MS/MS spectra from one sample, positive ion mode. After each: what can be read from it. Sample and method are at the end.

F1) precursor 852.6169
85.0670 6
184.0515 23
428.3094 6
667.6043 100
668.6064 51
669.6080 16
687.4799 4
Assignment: Ion formula probably C48H87NO9P+. Observed at 8.9 min.

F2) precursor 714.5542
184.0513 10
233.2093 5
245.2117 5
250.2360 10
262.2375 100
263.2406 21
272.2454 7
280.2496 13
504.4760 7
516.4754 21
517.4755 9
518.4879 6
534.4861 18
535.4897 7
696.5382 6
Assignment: A weak lead: HexCer 34:2;O3, C40H75NO9, [M+H]+. Observed at 9.0 min.

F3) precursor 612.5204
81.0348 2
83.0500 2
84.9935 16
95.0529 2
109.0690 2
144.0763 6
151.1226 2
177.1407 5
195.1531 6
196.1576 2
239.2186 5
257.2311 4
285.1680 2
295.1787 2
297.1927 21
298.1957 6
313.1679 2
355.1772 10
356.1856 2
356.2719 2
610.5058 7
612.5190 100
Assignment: Fragments with one fitting formula: 151.1226 C9H15N2+, 144.0763 C5H10N3O2+. Observed at 9.1 min.

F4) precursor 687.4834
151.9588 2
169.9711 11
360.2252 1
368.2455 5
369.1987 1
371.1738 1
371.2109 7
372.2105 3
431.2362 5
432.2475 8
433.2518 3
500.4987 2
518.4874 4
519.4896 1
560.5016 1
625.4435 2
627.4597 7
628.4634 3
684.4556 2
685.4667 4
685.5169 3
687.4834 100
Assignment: Mass differences fit C2H4O2 to 627.4597. Observed at 9.1 min.

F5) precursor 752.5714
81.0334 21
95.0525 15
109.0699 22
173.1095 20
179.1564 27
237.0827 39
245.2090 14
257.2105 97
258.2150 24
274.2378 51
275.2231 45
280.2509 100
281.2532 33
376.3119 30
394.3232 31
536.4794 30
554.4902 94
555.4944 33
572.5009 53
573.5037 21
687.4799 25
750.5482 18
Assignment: Fragments with one fitting formula: 81.0334 C5H5O+. Observed at 9.3 min.

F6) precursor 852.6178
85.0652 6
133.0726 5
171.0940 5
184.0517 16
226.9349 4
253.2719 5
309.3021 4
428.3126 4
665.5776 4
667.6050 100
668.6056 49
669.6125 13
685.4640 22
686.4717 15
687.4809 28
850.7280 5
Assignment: Ion formula probably C48H87NO9P+. Observed at 9.5 min.

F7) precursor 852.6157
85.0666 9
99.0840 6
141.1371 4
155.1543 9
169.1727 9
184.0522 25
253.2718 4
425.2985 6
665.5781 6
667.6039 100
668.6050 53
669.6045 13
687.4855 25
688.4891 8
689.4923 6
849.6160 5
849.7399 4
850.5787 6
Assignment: Ion formula probably C48H87NO9P+. Observed at 9.5 min.

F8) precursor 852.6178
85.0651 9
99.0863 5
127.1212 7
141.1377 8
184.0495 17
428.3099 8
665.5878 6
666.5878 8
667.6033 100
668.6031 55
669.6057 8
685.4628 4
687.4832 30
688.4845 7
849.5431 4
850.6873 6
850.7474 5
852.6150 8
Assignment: Ion formula probably C48H87NO9P+. Observed at 9.5 min.

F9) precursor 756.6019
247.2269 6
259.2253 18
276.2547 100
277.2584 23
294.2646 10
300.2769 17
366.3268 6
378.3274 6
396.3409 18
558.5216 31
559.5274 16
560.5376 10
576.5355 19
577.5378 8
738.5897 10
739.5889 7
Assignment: Ion formula probably C43H82NO9+. This scan alone may not settle the call. Observed at 9.9 min.

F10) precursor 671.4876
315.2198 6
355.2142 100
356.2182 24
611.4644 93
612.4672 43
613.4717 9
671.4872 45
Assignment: Ion formula probably C39H68NaO7+. Observed at 10.0 min.

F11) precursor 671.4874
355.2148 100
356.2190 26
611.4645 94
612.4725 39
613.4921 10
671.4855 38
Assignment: Ion formula probably C39H68NaO7+. Observed at 10.0 min.

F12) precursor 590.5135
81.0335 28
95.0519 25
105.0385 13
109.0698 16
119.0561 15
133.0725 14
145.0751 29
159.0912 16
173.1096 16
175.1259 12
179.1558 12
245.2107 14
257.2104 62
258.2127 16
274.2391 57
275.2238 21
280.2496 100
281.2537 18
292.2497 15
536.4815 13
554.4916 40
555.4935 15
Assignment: Mass differences fit 2 H2O to 554.4916, 3 H2O to 536.4815. Fragments with one fitting formula: 81.0335 C5H5O+. Observed at 10.1 min.

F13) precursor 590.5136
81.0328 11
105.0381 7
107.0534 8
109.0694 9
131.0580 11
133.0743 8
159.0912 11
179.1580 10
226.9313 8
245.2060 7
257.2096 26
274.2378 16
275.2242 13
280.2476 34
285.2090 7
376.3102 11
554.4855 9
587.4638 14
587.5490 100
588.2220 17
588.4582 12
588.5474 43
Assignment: No confident match or formula. Observed at 10.1 min.

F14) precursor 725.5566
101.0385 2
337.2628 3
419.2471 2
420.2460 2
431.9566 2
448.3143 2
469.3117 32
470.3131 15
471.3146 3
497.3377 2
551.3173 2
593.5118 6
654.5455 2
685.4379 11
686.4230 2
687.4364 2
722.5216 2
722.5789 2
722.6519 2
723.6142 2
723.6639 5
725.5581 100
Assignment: Mass differences fit C5H8O4 to 593.5118. Fragments with one fitting formula: 101.0385 C8H5+. Observed at 10.4 min.

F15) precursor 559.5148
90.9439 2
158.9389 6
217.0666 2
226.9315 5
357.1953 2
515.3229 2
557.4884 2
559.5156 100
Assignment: Reads as inorganic or metal-containing ion. Observed at 11.7 min.

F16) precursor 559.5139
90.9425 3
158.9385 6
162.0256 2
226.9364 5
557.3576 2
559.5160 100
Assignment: Reads as inorganic or metal-containing ion. Observed at 11.8 min.

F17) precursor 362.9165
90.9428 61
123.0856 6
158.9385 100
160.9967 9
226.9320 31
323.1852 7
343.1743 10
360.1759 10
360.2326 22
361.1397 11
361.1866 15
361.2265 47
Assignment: Reads as inorganic or metal-containing ion. Observed at 12.0 min.

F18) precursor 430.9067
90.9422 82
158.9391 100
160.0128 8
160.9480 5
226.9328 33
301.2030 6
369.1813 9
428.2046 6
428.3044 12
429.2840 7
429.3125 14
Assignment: Reads as inorganic or metal-containing ion. Observed at 12.0 min.

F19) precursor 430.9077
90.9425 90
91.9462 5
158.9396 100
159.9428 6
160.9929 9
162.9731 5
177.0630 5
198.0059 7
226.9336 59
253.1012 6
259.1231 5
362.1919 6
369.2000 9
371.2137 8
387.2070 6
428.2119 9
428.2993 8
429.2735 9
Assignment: Reads as inorganic or metal-containing ion. Observed at 12.1 min.

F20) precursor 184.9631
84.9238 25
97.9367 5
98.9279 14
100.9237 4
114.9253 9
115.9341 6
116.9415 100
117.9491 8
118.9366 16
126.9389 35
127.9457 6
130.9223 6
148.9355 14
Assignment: Reads as inorganic or metal-containing ion. Observed at 12.3 min.

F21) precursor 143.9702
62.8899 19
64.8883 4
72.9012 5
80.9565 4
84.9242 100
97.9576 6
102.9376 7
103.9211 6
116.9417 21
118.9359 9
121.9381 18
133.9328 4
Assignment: Reads as inorganic or metal-containing ion. Observed at 12.3 min.

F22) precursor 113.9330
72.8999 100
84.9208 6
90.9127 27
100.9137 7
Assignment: Reads as inorganic or metal-containing ion. Observed at 12.4 min.

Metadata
Species: Sarcophyton trocheliophorum
Mass spectrometer: maXis
Extract: dichloromethane-methanol (1:1)
Latitude and longitude as deposited: 7.31 N, 134.52 E
Method: C18 reverse phase, ESI positive, maXis
Material: soft coral tissue, dried
Data set: Sarcophyton coral samples from Palau
Accession: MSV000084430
